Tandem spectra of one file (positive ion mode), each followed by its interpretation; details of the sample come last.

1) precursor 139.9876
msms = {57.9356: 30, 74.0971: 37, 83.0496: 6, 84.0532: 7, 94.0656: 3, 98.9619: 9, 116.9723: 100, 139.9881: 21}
Reads as inorganic or metal-containing ion. Observed at 160 s.

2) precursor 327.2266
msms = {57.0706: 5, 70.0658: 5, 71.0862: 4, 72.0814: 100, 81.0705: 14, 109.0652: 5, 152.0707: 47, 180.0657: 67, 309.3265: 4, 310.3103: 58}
Likely formula C17H27NO4 ([M+NH4]+, ion C17H31N2O4+). This scan alone may not settle the call. Observed at 160 s.
Annotated peaks: 57.0706: C4H9+; 70.0658: C4H8N+; 72.0814: C4H10N+; 81.0705: C6H9+; 109.0652: C7H9O+; 152.0707: C8H10NO2+ (C9H21NO2 lost)

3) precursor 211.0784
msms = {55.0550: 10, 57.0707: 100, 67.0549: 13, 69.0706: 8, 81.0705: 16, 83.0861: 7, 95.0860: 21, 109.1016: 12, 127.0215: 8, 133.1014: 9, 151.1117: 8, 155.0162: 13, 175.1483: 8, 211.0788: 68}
Ion formula probably C11H15O2S+. Observed at 161 s.
Annotated peaks: 55.0550: C4H7+ (C7H8O2S lost); 57.0707: C4H9+ (C7H6O2S lost); 67.0549: C5H7+ (C6H8O2S lost); 69.0706: C5H9+ (C6H6O2S lost); 81.0705: C6H9+ (C5H6O2S lost); 83.0861: C6H11+ (C5H4O2S lost); 95.0860: C7H11+ (C4H4O2S lost); 109.1016: C8H13+ (C3H2O2S lost); 127.0215: C6H7OS+ (C5H8O lost); 133.1014: C10H13+ (CH2O2S lost); 151.1117: C10H15O+ (COS lost); 155.0162: C7H7O2S+ (C4H8 lost); 211.0788: precursor

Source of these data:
Organism: Mus musculus
Mass spectrometer: Q Exactive Plus
Sample metadata: latitude and longitude as deposited: 35.19 N, 97.44 W; health: influenza; method: C8 reverse phase, positive polarity, ddMS2, Q Exactive Plus; treatment: influenza A virus infection; material: lung tissue; extract: methanol-water then dichloromethane-methanol
Study: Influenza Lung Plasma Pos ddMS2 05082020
